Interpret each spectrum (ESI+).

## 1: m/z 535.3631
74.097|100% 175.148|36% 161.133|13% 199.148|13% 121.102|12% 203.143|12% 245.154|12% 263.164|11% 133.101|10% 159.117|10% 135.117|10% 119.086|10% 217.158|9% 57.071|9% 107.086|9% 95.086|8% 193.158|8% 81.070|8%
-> By mass alone: 161.133 C12H17+, 159.117 C12H15+, 135.117 C10H15+, 119.086 C9H11+, 107.086 C8H11+, 95.086 C7H11+, 81.070 C6H9+. Retention time: 8.9 min.

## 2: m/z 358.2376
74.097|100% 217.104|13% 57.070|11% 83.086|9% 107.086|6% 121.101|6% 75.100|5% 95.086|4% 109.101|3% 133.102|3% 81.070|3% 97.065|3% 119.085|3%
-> Ion C22H32NO3+, likely [M+H]+ of C22H31NO3; structure open. Retention time: 8.9 min.
Annotated peaks: 107.086 C8H11+; 83.086 C6H11+; 74.097 C4H12N+; 57.070 C4H9+

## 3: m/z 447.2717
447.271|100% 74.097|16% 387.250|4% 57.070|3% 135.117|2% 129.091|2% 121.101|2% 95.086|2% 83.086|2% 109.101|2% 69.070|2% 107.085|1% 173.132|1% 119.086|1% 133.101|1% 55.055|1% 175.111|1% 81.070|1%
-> Tentative composition C24H40NaO6+. Retention time: 8.9 min.
Annotated peaks: 447.271 C24H40NaO6+ (precursor); 387.250 C22H36NaO4+ loss of C2H4O2; 175.111 C12H15O+; 173.132 C13H17+; 135.117 C10H15+; 129.091 C7H13O2+; 119.086 C9H11+; 109.101 C8H13+; 107.085 C8H11+; 95.086 C7H11+; 83.086 C6H11+; 81.070 C6H9+; 69.070 C5H9+; 57.070 C4H9+; 55.055 C4H7+
Candidates for C24H40O6 [M+Na]+, with the chance of each: CC(=O)OCC(OC(C)=O)C1(C)CC(O)C2C(C)(CCC3C(C)(C)CCCC32C)O1, p=10%; 4,5-di-O-acetyl hygrophorone A14, CCCCCCCCCCCCCCC(OC(C)=O)C1(O)C(=O)C=CC1OC(C)=O, p=5%; something else, p=85%

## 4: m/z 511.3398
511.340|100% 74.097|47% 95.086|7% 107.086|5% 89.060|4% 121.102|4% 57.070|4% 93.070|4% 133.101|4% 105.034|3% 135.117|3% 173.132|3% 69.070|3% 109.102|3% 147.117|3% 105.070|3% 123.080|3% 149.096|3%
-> Ion formula C30H48NaO5+; adduct and structure open. This ion alone may not settle the call. Retention time: 9.0 min.

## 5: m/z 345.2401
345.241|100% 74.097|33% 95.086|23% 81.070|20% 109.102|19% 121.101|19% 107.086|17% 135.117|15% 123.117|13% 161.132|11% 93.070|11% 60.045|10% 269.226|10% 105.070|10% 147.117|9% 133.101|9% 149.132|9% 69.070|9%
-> Ion C20H34NaO3+, likely [M+Na]+ of C20H34O3; structure open. Retention time: 9.0 min.
Annotated peaks: 345.241 C20H34NaO3+ (precursor); 269.226 C20H29+ loss of H5NaO3; 161.132 C12H17+; 149.132 C11H17+; 147.117 C11H15+; 135.117 C10H15+; 123.117 C9H15+; 109.102 C8H13+; 107.086 C8H11+; 105.070 C8H9+; 95.086 C7H11+; 93.070 C7H9+; 81.070 C6H9+; 69.070 C5H9+

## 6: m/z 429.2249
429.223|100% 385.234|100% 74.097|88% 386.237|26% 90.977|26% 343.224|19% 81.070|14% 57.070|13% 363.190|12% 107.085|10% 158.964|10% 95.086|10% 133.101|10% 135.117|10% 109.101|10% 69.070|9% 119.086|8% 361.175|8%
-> Tentative composition C23H34NaO6+. This ion alone may not settle the call. Retention time: 9.0 min.

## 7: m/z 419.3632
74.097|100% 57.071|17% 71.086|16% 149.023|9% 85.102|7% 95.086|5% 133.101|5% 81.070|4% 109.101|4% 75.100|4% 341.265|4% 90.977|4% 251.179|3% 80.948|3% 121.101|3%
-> Tentative composition C26H47N2O2+. This ion alone may not settle the call. Retention time: 9.1 min.
Annotated peaks: 109.101 C8H13+; 95.086 C7H11+; 85.102 C6H13+; 81.070 C6H9+; 74.097 C4H12N+; 71.086 C5H11+; 57.071 C4H9+

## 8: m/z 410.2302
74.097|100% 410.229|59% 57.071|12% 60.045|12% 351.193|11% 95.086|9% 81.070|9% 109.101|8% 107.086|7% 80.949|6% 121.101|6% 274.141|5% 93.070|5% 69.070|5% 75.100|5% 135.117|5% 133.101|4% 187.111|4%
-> By mass alone: 109.101 C8H13+, 107.086 C8H11+, 95.086 C7H11+, 93.070 C7H9+, 81.070 C6H9+, 69.070 C5H9+. Retention time: 9.1 min.

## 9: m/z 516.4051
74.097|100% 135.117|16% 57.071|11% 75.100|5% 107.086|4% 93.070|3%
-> Tentative composition C32H54NO4+. Retention time: 9.1 min.
Annotated peaks: 135.117 C10H15+; 107.086 C8H11+; 74.097 C4H12N+; 57.071 C4H9+

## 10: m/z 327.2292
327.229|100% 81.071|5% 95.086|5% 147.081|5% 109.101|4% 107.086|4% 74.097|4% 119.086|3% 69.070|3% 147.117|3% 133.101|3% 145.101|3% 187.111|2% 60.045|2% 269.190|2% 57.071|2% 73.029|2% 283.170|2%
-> Tentative composition C20H32NaO2+. Retention time: 9.1 min.
Annotated peaks: 327.229 C20H32NaO2+ (precursor); 187.111 C13H15O+; 147.117 C11H15+; 147.081 C10H11O+; 145.101 C11H13+; 119.086 C9H11+; 109.101 C8H13+; 107.086 C8H11+; 95.086 C7H11+; 81.071 C6H9+; 73.029 C3H5O2+; 69.070 C5H9+; 57.071 C4H9+

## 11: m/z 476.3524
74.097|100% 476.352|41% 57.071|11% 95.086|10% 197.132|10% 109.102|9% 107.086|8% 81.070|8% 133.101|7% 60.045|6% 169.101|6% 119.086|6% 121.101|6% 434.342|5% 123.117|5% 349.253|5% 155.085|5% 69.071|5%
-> By mass alone: 119.086 C9H11+, 109.102 C8H13+, 107.086 C8H11+, 95.086 C7H11+, 81.070 C6H9+. Retention time: 9.2 min.

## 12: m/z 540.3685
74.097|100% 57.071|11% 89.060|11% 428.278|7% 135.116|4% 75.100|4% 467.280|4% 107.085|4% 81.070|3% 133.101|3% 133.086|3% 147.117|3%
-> Tentative composition C33H50NO5+. This ion alone may not settle the call. Retention time: 9.2 min.
Annotated peaks: 135.116 C10H15+; 74.097 C4H12N+; 57.071 C4H9+

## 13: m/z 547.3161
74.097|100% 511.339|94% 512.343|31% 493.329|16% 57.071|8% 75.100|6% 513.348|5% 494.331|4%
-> Losses from the precursor: HCl to 511.339. By mass alone: 74.097 C4H12N+. Retention time: 9.3 min.

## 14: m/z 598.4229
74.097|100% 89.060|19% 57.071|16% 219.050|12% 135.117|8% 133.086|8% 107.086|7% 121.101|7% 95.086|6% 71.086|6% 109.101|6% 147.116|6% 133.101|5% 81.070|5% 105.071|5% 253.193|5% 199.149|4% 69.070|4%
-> By mass alone: 135.117 C10H15+, 109.101 C8H13+, 107.086 C8H11+, 95.086 C7H11+, 89.060 C4H9O2+. Commonly read as 89.060 (polyethylene glycol unit), though other structures fit. Retention time: 9.3 min.

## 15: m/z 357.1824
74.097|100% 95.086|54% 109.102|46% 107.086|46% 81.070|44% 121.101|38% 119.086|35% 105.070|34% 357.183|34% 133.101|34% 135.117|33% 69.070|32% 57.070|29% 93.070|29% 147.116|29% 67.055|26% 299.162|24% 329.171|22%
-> Tentative composition C20H30KO3+. Retention time: 9.3 min.
Annotated peaks: 357.183 C20H30KO3+ (precursor); 147.116 C11H15+; 135.117 C10H15+; 119.086 C9H11+; 109.102 C8H13+; 107.086 C8H11+; 105.070 C8H9+; 95.086 C7H11+; 93.070 C7H9+; 81.070 C6H9+; 69.070 C5H9+; 67.055 C5H7+; 57.070 C4H9+

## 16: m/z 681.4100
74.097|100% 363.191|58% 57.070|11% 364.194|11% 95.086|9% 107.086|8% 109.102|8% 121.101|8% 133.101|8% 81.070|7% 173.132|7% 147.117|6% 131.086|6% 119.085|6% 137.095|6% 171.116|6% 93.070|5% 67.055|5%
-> By mass alone: 147.117 C11H15+, 131.086 C10H11+, 119.085 C9H11+, 109.102 C8H13+, 107.086 C8H11+, 95.086 C7H11+, 93.070 C7H9+, 81.070 C6H9+, 74.097 C4H12N+. Retention time: 9.3 min.

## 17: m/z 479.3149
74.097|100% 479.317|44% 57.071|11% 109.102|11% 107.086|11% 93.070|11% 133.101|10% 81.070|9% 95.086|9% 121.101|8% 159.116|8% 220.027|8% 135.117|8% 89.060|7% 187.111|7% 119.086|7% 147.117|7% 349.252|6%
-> By mass alone: 147.117 C11H15+, 135.117 C10H15+, 119.086 C9H11+, 107.086 C8H11+, 95.086 C7H11+, 93.070 C7H9+, 89.060 C4H9O2+, 81.070 C6H9+. Retention time: 9.3 min.

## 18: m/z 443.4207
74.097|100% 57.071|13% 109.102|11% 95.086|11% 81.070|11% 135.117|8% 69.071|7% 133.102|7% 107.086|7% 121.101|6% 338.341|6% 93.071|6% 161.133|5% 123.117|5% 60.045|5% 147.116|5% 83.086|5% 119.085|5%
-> By mass alone: 161.133 C12H17+, 135.117 C10H15+, 123.117 C9H15+, 109.102 C8H13+, 107.086 C8H11+, 95.086 C7H11+. Retention time: 9.3 min.

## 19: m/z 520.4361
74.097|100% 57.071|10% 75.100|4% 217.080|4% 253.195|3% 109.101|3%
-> Tentative composition C32H58NO4+. Retention time: 9.3 min.
Annotated peaks: 74.097 C4H12N+; 57.071 C4H9+

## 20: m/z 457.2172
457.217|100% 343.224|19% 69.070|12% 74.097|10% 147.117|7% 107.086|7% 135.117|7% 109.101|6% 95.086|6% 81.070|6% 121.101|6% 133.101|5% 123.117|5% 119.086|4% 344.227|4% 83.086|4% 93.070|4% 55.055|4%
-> By mass alone: 147.117 C11H15+, 135.117 C10H15+, 123.117 C9H15+, 119.086 C9H11+, 109.101 C8H13+, 107.086 C8H11+, 95.086 C7H11+, 93.070 C7H9+, 83.086 C6H11+, 81.070 C6H9+. Retention time: 9.4 min.

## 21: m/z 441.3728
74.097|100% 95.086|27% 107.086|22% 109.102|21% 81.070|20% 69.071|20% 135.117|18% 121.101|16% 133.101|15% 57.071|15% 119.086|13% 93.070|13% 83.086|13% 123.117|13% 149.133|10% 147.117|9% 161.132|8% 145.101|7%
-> Ion C30H49O2+, likely [M+H]+ of C30H48O2; structure open. Retention time: 9.4 min.
Annotated peaks: 161.132 C12H17+; 149.133 C11H17+; 147.117 C11H15+; 145.101 C11H13+; 135.117 C10H15+; 123.117 C9H15+; 119.086 C9H11+; 109.102 C8H13+; 107.086 C8H11+; 95.086 C7H11+; 93.070 C7H9+; 83.086 C6H11+; 81.070 C6H9+; 69.071 C5H9+; 57.071 C4H9+
Candidates for C30H52O4 [M+H-2H2O]+, with the chance of each: Protopanaxatriol, CC(C)=CCCC(C)(O)C1CCC2(C)C1C(O)CC1C3(C)CCC(O)C(C)(C)C3C(O)CC12C, p=14%; something else, p=86%

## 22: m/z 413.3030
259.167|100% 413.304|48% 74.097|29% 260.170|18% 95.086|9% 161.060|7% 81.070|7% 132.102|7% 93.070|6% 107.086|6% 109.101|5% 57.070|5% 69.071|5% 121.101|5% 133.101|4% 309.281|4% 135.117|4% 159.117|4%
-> By mass alone: 132.102 C6H14NO2+, 109.101 C8H13+, 107.086 C8H11+, 95.086 C7H11+, 93.070 C7H9+, 81.070 C6H9+. Retention time: 9.4 min.

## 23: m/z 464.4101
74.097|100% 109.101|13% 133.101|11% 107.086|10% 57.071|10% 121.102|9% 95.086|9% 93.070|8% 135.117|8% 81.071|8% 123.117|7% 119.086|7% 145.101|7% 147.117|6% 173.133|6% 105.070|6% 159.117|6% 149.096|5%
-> Tentative composition C29H54NO3+. Retention time: 9.5 min.
Annotated peaks: 173.133 C13H17+; 159.117 C12H15+; 149.096 C10H13O+; 147.117 C11H15+; 145.101 C11H13+; 135.117 C10H15+; 123.117 C9H15+; 119.086 C9H11+; 109.101 C8H13+; 107.086 C8H11+; 105.070 C8H9+; 95.086 C7H11+; 93.070 C7H9+; 81.071 C6H9+; 74.097 C4H12N+; 57.071 C4H9+

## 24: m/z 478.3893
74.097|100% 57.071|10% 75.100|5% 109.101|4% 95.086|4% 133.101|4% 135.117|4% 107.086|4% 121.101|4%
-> Tentative composition C29H52NO4+. Class: Steroids and steroid derivatives. Retention time: 9.5 min.
Annotated peaks: 109.101 C8H13+; 95.086 C7H11+; 74.097 C4H12N+; 57.071 C4H9+

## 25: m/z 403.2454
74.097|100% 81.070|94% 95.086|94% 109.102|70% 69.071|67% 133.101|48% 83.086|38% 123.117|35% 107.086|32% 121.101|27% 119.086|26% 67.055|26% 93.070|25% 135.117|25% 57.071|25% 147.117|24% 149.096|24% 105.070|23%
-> By mass alone: 149.096 C10H13O+, 147.117 C11H15+, 135.117 C10H15+, 123.117 C9H15+, 119.086 C9H11+, 109.102 C8H13+, 107.086 C8H11+, 105.070 C8H9+, 95.086 C7H11+, 93.070 C7H9+, 83.086 C6H11+, 81.070 C6H9+. Retention time: 9.6 min.

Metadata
Source given for the study: environmental samples
Acquired on: Q Exactive HF
Preparation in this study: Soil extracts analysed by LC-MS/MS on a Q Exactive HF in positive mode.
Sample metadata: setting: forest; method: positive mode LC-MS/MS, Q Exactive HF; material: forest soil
Project: Tuebingen Forest Soil Meta-Metabolome
